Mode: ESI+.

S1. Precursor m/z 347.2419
83.0891 4
95.0875 5
99.0808 4
109.0998 6
119.0885 6
121.1000 8 C9H13+
123.1181 8
131.0832 4
133.0995 15
137.1336 4
140.1156 4
147.1158 10 C11H15+
149.1324 5 C11H17+
153.1296 3
155.1091 4
163.1117 3
167.1037 4
171.1162 4
173.1274 7
177.1273 8 C12H17O+
239.1793 6
246.9223 4
247.2042 13 C17H27O+
257.1912 5
265.2156 16 C17H29O2+
272.1258 4
275.1996 52 C18H27O2+
276.2032 13
293.1563 4
293.2110 100 C18H29O3+
294.2120 19
309.2572 10
311.2227 82
312.2263 12
313.2238 3
329.1640 4
ID: C18H35O6+; most likely C18H34O6 as [M+H]+. No structure assigned. This scan alone may not settle the call. Confidence 0.77. Retention time: 284 s.
Chance of each structure for C18H34O6 [M+H]+: Phloionic acid, O=C(O)CCCCCCCC(O)C(O)CCCCCCCC(=O)O, p=27%; other, p=73%

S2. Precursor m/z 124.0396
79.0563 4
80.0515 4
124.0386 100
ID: Ion formula probably C6H6NO2+. This scan alone may not settle the call. Retention time: 284 s.

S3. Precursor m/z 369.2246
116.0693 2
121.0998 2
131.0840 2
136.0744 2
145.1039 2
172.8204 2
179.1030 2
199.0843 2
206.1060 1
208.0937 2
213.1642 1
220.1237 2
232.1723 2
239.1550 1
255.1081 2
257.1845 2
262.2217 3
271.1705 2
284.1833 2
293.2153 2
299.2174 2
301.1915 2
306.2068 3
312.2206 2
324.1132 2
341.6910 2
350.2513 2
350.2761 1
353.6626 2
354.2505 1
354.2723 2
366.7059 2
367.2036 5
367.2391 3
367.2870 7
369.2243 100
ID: Ion formula probably C18H34NaO6+. This ion alone may not settle the call. Retention time: 284 s.

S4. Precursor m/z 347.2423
81.0697 6 C6H9+
95.0875 4
109.1016 4
121.1013 6 C9H13+
151.1134 4
159.1148 4
163.1109 3
173.1269 4
177.1282 4
177.1633 4
257.1884 5 C18H25O+
265.2151 8 C17H29O2+
272.1271 3
275.1993 31 C18H27O2+
276.2054 3
293.2100 100 C18H29O3+
294.2133 23
311.2203 91 C18H31O4+
312.2260 15
313.2192 3
329.2317 6 C18H33O5+
347.2422 5 C18H35O6+ precursor
ID: C18H35O6+; most likely C18H34O6 as [M+H]+. No structure assigned. This scan alone may not settle the call. Confidence 0.77. Retention time: 285 s.
Chance of each structure for C18H34O6 [M+H]+: Phloionic acid, O=C(O)CCCCCCCC(O)C(O)CCCCCCCC(=O)O, p=27%; other, p=73%

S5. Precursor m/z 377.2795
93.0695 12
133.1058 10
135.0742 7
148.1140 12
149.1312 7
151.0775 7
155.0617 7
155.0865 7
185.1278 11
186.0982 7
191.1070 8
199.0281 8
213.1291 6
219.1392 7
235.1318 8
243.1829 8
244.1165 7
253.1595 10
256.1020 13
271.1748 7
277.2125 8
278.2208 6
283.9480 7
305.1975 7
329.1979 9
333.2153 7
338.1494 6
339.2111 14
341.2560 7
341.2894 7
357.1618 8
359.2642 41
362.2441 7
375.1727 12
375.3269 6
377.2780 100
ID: Ion formula probably C22H37N2O3+. Retention time: 285 s.

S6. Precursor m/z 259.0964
119.0501 5
121.0644 27 C8H9O+
122.0660 4
137.0590 15 C8H9O2+
149.0601 100 C9H9O2+
150.0612 7
165.0553 11
213.0884 6
241.0875 6
259.0957 73 C15H15O4+ precursor
ID: C15H15O4+; most likely C15H14O4 as [M+H]+. No structure assigned. This scan alone may not settle the call. Confidence 0.74. Retention time: 288 s.

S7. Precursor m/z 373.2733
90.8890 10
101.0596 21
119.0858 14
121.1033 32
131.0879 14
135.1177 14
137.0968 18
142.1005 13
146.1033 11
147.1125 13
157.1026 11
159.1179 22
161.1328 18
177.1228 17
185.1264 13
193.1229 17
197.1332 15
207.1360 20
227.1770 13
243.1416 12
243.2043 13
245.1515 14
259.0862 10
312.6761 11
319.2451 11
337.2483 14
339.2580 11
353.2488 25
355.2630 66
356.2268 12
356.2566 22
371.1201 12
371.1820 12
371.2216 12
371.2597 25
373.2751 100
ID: Ion formula C24H37O3+; adduct and structure open. Retention time: 288 s.

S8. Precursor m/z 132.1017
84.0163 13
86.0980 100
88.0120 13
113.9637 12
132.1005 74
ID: Ion formula C6H14NO2+; adduct and structure open. Retention time: 289 s.

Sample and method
Organism: Mus musculus
Mass spectrometer: maXis
Preparation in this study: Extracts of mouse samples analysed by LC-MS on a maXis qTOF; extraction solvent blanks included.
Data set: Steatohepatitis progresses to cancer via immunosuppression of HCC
